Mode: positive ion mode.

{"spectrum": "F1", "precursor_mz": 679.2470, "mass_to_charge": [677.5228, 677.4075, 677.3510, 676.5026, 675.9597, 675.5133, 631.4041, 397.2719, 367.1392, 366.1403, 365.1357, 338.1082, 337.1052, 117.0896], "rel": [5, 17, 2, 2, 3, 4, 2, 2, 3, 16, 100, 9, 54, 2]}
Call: Best ion formula, uncertain: C35H35N8O5S+. This scan alone may not settle the call. It comes off at 9.8 min.
Possible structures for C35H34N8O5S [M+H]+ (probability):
  0.11 [C-]#[N+]C(=Cc1cc2c(s1)-c1ccc(N(C)CCOC(=O)NCc3ccc(COc4nc(N)nc5nc[nH]c45)cc3)cc1C2(C)C)C(=O)OC
  0.06 COC(=O)C(C#N)=Cc1cc2c(s1)-c1ccc(N(C)CCOC(=O)NCc3ccc(COc4nc(N)nc5nc[nH]c45)cc3)cc1C2(C)C
  0.83 none of these

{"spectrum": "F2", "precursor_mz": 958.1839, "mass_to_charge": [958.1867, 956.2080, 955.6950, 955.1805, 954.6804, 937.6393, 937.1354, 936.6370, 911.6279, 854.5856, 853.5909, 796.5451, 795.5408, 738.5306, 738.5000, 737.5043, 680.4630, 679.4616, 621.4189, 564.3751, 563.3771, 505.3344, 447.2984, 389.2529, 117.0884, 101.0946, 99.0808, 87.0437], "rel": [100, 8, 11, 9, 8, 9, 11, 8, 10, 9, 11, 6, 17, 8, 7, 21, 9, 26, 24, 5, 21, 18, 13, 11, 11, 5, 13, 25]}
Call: Small ions: 99.0808 C6H11O+, 87.0437 C4H7O2+. No confident formula. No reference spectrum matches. It comes off at 9.8 min.

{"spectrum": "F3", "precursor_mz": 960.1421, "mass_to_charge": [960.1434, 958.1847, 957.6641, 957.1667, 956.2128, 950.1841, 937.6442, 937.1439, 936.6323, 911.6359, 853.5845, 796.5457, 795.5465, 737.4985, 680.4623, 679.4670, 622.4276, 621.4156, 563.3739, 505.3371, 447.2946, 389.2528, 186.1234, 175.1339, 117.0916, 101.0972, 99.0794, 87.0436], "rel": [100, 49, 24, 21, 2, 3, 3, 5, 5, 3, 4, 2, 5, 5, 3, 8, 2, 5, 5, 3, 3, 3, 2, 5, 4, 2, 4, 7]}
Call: Small ions: 117.0916 C6H13O2+, 87.0436 C4H7O2+. No confident formula. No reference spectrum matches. It comes off at 9.8 min.

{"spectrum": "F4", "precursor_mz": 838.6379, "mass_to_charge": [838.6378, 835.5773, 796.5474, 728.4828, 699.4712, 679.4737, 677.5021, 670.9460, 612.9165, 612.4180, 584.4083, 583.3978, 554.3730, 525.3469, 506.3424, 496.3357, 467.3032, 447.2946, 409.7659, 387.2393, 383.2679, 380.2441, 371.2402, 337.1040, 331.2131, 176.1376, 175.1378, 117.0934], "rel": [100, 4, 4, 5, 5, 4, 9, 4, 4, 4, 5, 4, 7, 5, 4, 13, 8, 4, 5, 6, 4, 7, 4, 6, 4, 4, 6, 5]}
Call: Best ion formula, uncertain: C46H89NNaO10+. This ion alone may not settle the call. It comes off at 9.9 min.

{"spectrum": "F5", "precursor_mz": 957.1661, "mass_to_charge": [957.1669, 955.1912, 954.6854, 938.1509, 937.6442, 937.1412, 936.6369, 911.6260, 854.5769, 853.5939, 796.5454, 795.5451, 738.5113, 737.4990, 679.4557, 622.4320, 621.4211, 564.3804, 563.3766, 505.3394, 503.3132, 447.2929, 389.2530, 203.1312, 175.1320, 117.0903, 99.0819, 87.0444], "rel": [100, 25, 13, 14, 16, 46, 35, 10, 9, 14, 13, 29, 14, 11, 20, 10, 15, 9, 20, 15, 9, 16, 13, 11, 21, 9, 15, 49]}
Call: Small ions: 87.0444 C4H7O2+. No confident formula. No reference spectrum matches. It comes off at 9.9 min.

{"spectrum": "F6", "precursor_mz": 520.5085, "mass_to_charge": [520.5104, 518.5703, 518.3817, 518.3430, 517.3558, 517.3190, 517.2739, 503.4849, 502.4997, 491.4994, 458.2673, 377.2510, 283.2753, 282.2821, 265.2723, 264.2675, 253.2772, 252.2670, 248.1705, 190.9021, 160.9976, 133.1039, 125.1374, 121.0969, 103.0697, 84.9617, 82.0636, 81.0311], "rel": [47, 3, 3, 4, 2, 5, 2, 2, 4, 3, 3, 3, 2, 19, 30, 100, 8, 10, 3, 6, 2, 2, 3, 2, 2, 3, 3, 2], "ann": ["precursor", "", "", "", "", "", "", "", "", "", "", "", "", "", "", "C18H34N+", "", "", "", "", "", "", "", "", "", "", "", ""]}
Call: Composition C34H66NO2+; not identified further. This scan alone may not settle the call. It comes off at 9.9 min.

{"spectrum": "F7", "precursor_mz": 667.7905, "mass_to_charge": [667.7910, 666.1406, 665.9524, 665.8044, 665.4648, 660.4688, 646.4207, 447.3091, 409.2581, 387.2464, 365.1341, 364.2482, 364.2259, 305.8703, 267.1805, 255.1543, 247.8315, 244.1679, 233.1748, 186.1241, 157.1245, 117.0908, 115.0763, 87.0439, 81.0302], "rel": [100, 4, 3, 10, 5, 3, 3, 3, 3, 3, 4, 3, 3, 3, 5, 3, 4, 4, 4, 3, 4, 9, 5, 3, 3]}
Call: Reads as inorganic or metal-containing ion. This scan alone may not settle the call. It comes off at 9.9 min.

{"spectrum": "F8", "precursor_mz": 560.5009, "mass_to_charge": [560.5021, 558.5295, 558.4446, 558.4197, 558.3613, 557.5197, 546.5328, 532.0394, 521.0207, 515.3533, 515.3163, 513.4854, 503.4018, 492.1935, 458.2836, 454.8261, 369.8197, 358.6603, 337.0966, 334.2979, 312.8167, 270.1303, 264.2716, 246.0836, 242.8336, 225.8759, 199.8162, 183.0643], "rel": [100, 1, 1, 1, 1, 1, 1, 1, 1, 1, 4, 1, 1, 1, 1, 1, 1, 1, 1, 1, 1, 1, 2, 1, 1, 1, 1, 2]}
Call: Best ion formula, uncertain: C36H66NO3+. This scan alone may not settle the call. It comes off at 9.9 min.

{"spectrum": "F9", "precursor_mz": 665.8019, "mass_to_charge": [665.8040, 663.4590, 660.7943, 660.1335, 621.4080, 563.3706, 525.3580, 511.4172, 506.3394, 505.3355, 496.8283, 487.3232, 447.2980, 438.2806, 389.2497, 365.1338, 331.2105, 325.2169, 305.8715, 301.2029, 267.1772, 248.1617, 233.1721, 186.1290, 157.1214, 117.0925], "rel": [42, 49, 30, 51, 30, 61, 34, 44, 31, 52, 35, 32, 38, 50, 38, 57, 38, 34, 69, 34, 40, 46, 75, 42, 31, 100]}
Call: Reads as inorganic or metal-containing ion. This scan alone may not settle the call. It comes off at 9.9 min.

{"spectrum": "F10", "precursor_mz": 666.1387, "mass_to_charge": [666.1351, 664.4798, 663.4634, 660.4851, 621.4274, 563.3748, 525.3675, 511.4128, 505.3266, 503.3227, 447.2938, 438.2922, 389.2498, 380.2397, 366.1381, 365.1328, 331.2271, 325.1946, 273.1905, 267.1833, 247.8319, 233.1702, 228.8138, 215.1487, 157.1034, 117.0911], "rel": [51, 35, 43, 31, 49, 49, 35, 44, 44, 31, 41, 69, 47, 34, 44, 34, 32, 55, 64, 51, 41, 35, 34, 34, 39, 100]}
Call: Reads as inorganic or metal-containing ion. This scan alone may not settle the call. It comes off at 9.9 min.

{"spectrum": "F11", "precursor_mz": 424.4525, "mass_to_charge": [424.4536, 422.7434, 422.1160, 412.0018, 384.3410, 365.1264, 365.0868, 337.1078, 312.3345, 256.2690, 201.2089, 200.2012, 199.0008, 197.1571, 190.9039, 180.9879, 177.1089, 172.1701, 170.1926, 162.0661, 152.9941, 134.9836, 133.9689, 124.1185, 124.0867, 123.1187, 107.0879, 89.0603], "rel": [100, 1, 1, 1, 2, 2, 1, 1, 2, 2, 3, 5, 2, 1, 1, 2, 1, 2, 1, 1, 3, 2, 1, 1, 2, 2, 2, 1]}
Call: Best ion formula, uncertain: C28H58NO+. This scan alone may not settle the call. It comes off at 9.9 min.

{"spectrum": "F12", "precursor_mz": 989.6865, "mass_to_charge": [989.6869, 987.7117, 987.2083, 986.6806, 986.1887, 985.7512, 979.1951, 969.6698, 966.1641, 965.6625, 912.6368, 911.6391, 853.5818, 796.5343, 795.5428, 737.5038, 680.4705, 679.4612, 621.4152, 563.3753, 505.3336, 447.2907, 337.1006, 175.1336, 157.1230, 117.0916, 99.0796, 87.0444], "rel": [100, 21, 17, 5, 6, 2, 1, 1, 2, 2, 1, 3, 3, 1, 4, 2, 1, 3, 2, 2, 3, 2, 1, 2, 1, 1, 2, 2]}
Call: Losses from the precursor: C6H6 to 911.6391. Small ions: 157.1230 C9H17O2+, 117.0916 C6H13O2+, 87.0444 C4H7O2+. No confident formula. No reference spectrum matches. It comes off at 9.9 min.

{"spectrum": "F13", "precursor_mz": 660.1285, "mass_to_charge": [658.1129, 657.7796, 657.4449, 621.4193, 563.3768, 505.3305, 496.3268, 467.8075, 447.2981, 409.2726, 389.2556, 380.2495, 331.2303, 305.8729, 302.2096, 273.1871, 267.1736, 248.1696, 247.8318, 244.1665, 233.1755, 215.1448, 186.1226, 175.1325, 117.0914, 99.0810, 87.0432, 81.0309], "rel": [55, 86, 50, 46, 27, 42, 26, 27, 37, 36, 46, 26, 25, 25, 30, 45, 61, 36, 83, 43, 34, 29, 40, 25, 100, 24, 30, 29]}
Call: Small ions: 117.0914 C6H13O2+, 99.0810 C6H11O+, 87.0432 C4H7O2+. No confident formula. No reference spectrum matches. It comes off at 10.0 min.

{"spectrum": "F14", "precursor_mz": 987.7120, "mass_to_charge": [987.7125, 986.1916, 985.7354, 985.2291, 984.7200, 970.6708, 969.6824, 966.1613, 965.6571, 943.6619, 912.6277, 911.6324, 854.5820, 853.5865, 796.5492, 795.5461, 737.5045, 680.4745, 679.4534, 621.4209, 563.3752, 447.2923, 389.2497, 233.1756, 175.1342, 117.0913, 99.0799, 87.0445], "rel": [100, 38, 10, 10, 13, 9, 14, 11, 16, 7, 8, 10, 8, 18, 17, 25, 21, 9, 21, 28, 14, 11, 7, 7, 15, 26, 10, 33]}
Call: Small ions: 117.0913 C6H13O2+, 87.0445 C4H7O2+. No confident formula. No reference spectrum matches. It comes off at 10.0 min.

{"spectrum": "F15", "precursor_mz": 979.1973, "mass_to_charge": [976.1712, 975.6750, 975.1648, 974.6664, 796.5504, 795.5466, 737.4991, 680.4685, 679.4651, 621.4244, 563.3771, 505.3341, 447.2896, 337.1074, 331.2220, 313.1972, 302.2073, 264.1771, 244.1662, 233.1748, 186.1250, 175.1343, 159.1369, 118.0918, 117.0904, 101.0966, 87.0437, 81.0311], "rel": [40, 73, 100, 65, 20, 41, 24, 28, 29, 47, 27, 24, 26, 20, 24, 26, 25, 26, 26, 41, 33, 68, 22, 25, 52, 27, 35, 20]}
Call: Small ions: 101.0966 C6H13O+, 87.0437 C4H7O2+. No confident formula. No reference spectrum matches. It comes off at 10.0 min.

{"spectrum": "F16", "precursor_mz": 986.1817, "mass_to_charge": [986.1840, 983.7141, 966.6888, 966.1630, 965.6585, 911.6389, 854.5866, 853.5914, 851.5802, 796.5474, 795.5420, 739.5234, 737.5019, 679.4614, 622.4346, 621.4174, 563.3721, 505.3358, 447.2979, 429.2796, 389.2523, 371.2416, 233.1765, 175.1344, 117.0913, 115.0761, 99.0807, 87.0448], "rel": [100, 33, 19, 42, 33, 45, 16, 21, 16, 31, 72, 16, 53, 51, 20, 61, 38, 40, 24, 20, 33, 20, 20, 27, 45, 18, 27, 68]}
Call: Small ions: 117.0913 C6H13O2+, 115.0761 C6H11O2+, 99.0807 C6H11O+, 87.0448 C4H7O2+. No confident formula. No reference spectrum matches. It comes off at 10.0 min.

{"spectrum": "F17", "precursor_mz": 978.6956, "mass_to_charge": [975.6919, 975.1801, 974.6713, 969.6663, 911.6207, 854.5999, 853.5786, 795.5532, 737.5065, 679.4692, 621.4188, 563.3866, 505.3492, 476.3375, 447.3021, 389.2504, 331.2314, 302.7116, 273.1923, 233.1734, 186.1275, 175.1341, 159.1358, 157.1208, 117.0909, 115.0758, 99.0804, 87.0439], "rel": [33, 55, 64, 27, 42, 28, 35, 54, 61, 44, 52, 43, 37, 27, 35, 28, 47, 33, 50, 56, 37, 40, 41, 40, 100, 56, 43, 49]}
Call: Small ions: 115.0758 C6H11O2+, 99.0804 C6H11O+, 87.0439 C4H7O2+. No confident formula. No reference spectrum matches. It comes off at 10.0 min.

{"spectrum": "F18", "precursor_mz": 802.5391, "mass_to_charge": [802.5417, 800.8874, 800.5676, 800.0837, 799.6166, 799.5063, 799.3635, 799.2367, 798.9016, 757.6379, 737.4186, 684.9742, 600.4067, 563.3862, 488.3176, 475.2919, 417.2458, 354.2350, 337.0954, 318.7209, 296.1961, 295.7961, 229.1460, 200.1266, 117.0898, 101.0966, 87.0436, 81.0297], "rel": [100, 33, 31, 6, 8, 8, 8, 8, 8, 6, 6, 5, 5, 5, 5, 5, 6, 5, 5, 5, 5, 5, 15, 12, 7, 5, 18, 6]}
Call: Small ions: 101.0966 C6H13O+, 87.0436 C4H7O2+. No confident formula. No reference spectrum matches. It comes off at 10.1 min.

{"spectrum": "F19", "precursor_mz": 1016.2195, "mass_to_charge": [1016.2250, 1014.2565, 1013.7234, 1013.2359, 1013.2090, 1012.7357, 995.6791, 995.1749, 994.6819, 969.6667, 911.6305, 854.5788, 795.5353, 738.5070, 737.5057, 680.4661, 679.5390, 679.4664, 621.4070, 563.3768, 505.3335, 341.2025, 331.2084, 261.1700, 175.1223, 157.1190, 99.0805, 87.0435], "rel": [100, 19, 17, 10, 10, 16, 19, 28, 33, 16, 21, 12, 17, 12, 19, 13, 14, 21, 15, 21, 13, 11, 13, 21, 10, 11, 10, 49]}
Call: Small ions: 99.0805 C6H11O+, 87.0435 C4H7O2+. No confident formula. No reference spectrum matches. It comes off at 10.2 min.

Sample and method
Sample origin: Homo sapiens
Acquired on: maXis
Study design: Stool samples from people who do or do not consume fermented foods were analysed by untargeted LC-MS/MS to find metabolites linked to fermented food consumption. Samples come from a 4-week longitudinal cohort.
Material: feces
Data set: Danone fermentation study
